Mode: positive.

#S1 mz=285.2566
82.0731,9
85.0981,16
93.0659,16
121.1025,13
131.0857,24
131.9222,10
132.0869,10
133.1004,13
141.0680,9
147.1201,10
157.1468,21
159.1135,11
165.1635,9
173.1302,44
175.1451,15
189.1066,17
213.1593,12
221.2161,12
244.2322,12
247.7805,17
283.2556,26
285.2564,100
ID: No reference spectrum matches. Formula: undetermined. By mass alone: 165.1635 C12H21+, 133.1004 C10H13+, 131.0857 C10H11+. Retention time: 439 s.

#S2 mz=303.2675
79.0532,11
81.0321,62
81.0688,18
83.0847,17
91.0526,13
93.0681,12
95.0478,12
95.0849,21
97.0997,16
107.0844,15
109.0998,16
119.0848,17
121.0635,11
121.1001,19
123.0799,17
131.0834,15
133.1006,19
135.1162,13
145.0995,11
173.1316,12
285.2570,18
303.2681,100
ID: Ion formula C21H35O+; adduct and structure open. Confidence 1.00. Retention time: 440 s.
Possible structures for C21H34O [M+H]+ (probability): 2-[(8Z,11Z)-heptadeca-8,11-dienyl]furan, CCCCCC=CCC=CCCCCCCCc1ccco1: 0.11; not listed: 0.89
Peak formulas, by exact mass: 79.0532 = C6H7+; 81.0688 = C6H9+; 83.0847 = C6H11+; 95.0849 = C7H11+; 107.0844 = C8H11+; 119.0848 = C9H11+; 121.0635 = C8H9O+; 121.1001 = C9H13+; 123.0799 = C8H11O+; 133.1006 = C10H13+; 135.1162 = C10H15+; 173.1316 = C13H17+; 285.2570 = C21H33+; 303.2681 = C21H35O+ precursor

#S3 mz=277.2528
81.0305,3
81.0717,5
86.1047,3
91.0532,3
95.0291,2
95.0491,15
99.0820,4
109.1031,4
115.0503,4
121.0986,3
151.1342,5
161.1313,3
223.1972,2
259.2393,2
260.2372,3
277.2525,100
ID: C19H33O+; most likely C19H32O as [M+H]+. No structure assigned. Retention time: 441 s.

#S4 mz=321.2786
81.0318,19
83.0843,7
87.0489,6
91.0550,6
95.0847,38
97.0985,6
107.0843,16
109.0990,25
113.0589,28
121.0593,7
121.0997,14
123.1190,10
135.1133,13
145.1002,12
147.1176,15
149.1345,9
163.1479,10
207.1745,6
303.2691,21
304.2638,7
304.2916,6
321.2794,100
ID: Ion formula C21H37O2+; adduct and structure open. A better scan would help confirm this. Retention time: 442 s.

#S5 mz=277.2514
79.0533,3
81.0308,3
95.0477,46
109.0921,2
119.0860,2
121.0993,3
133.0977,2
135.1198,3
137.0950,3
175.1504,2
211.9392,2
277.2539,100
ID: Ion formula C19H33O+; adduct and structure open. A better scan would help confirm this. Retention time: 442 s.

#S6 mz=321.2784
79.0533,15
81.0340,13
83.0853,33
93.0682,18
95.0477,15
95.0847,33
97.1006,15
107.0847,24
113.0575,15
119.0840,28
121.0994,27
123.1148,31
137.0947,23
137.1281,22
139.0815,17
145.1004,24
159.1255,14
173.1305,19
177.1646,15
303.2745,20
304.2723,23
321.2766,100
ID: Ion formula C21H37O2+; adduct and structure open. A better scan would help confirm this. Retention time: 443 s.

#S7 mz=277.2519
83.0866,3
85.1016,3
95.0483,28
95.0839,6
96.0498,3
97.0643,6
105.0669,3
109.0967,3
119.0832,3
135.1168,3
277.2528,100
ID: Ion formula C19H33O+; adduct and structure open. A better scan would help confirm this. Confidence 0.97. Retention time: 443 s.
Possible structures for C19H32O [M+H]+ (probability): 2-pentadec-14-enylfuran, C=CCCCCCCCCCCCCCc1ccco1: 0.10; not listed: 0.90
Peak formulas, by exact mass: 85.1016 = C6H13+; 95.0483 = C6H7O+; 97.0643 = C6H9O+; 135.1168 = C10H15+; 277.2528 = C19H33O+ precursor

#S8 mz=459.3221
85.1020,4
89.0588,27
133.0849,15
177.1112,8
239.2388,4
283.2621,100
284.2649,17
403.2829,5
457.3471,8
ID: Tentative composition C27H43N2O4+. A better scan would help confirm this. Confidence 0.71. Retention time: 443 s.
Peak formulas, by exact mass: 85.1020 = C6H13+; 283.2621 = C18H35O2+; 403.2829 = C25H39O4+

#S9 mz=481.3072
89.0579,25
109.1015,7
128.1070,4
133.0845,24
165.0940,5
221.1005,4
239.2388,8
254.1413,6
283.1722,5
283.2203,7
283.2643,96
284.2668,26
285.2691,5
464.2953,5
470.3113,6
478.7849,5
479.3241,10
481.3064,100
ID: Tentative composition C29H46KO3+. Another ion of the same compound would help confirm this. Confidence 0.51. Retention time: 443 s.
Peak formulas, by exact mass: 109.1015 = C8H13+; 283.2643 = C18H35O2+; 481.3064 = C29H46KO3+ precursor

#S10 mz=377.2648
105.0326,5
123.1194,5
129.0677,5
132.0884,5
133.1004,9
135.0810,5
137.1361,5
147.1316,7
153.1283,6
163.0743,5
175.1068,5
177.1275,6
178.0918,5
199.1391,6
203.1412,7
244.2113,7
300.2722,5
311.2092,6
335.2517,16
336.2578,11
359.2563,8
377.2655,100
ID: Tentative composition C21H38NaO4+. A better scan would help confirm this. Retention time: 444 s.

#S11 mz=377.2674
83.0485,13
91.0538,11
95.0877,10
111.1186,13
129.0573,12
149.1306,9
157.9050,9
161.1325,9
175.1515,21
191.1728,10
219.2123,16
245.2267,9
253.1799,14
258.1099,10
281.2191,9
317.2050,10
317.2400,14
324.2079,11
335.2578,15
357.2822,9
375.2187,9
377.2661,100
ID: Tentative composition C21H38NaO4+. A better scan would help confirm this. Retention time: 446 s.

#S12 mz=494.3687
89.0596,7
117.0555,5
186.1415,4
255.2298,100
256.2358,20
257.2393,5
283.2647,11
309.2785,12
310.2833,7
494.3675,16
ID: Tentative composition C29H52NO3S+. A better scan would help confirm this. Confidence 0.74. Retention time: 446 s.
Peak formulas, by exact mass: 255.2298 = C16H31O2+; 309.2785 = C20H37O2+; 494.3675 = C29H52NO3S+ precursor

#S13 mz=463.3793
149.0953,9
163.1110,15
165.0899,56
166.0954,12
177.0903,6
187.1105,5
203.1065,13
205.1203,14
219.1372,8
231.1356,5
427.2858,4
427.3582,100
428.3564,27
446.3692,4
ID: Tentatively Cc1c(C)c2c(c(C)c1O)CCC(C)(CCCC(C)CCCC(C)(O)CCCC(C)(C)O)O2 or a related isomer (C29H50O4, [M+H]+). Likely class: Prenol lipids. Confidence 0.51. Retention time: 447 s.
Possible structures for C29H50O4 [M+H]+ (probability): Cc1c(C)c2c(c(C)c1O)CCC(C)(CCCC(C)CCCC(C)(O)CCCC(C)(C)O)O2: 0.37; CC1=C(C)C(=O)C(CCC(C)(O)CCCC(C)CCCC(C)CCCC(C)(C)O)=C(C)C1=O: 0.10; Cc1c(C)c2c(c(C)c1O)CCC(C)(CCCC(C)CC(O)CC(C)CCCC(C)(C)O)O2: 0.09; Cc1c(C)c2c(c(C)c1O)CC(O)C(C)(CCCC(C)CCCC(C)CCCC(C)CO)O2 (in silico): 0.04; not listed: 0.40
Peak formulas, by exact mass: 149.0953 = C10H13O+; 163.1110 = C11H15O+; 165.0899 = C10H13O2+; 177.0903 = C11H13O2+; 187.1105 = C13H15O+; 203.1065 = C13H15O2+; 219.1372 = C14H19O2+; 427.3582 = C29H47O2+

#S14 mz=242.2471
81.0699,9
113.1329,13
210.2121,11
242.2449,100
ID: Tentative composition C15H32NO+. Confidence 0.88. Retention time: 447 s.
Peak formulas, by exact mass: 81.0699 = C6H9+; 113.1329 = C8H17+; 242.2449 = C15H32NO+ precursor

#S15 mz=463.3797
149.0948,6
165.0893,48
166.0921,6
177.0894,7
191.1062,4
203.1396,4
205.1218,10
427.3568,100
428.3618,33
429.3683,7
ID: Ion formula C29H51O4+; adduct and structure open. A better scan would help confirm this. Confidence 0.95. Retention time: 448 s.
Peak formulas, by exact mass: 149.0948 = C10H13O+; 191.1062 = C12H15O2+; 205.1218 = C13H17O2+; 427.3568 = C29H47O2+

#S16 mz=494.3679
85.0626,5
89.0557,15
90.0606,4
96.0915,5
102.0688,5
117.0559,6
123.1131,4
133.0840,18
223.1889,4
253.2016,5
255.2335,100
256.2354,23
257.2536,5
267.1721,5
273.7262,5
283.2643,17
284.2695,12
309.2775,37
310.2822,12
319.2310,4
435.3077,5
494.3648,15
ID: Tentative composition C29H52NO3S+. A better scan would help confirm this. Retention time: 448 s.

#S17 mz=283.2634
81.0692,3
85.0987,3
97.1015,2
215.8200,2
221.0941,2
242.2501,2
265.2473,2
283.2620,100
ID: C18H35O2+; most likely C18H34O2 as [M+H]+. No structure assigned. Retention time: 449 s.

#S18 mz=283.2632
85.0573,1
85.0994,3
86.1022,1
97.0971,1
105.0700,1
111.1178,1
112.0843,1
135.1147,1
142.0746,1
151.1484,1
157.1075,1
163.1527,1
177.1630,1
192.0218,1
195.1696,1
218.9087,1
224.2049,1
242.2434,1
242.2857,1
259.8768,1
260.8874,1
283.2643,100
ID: C18H35O2+; most likely C18H34O2 as [M+H]+. No structure assigned. Retention time: 449 s.

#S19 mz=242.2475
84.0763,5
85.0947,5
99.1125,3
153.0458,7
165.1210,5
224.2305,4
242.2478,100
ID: Ion formula C15H32NO+; adduct and structure open. A better scan would help confirm this. Retention time: 450 s.

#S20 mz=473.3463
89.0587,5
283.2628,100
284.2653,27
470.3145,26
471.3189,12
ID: Tentative composition C26H49O7+. A better scan would help confirm this. Confidence 0.77. Retention time: 452 s.
Possible structures for C26H48O7 [M+H]+ (probability): 6-[2-(2-hexadecanoyloxyethoxy)ethoxy]-6-oxohexanoic acid, CCCCCCCCCCCCCCCC(=O)OCCOCCOC(=O)CCCCC(=O)O (in silico): 0.06; bkos#36, CC1OC(OCCCCCCCCCCCCCCCCCC(=O)CC(=O)O)C(O)CC1O: 0.04; not listed: 0.90
Peak formulas, by exact mass: 283.2628 = C18H35O2+

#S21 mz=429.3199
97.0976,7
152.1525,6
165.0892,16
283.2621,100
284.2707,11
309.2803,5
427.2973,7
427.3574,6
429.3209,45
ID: Tentative composition C24H45O6+. Confidence 0.73. Retention time: 453 s.
Peak formulas, by exact mass: 283.2621 = C18H35O2+; 429.3209 = C24H45O6+ precursor

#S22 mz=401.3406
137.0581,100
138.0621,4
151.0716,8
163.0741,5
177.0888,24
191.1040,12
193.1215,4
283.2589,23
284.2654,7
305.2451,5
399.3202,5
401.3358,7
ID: Ion formula C27H45O2+; adduct and structure open. A better scan would help confirm this. Some main peaks are unassigned, so the spectrum may be mixed. Retention time: 453 s.

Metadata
Organism or sample type: Homo sapiens
Instrument: maXis
Study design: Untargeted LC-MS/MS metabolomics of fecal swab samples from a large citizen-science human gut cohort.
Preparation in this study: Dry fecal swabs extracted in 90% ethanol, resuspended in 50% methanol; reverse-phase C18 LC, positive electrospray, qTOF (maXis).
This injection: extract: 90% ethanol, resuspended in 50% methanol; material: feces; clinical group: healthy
Project: AmericanGut3K dataset
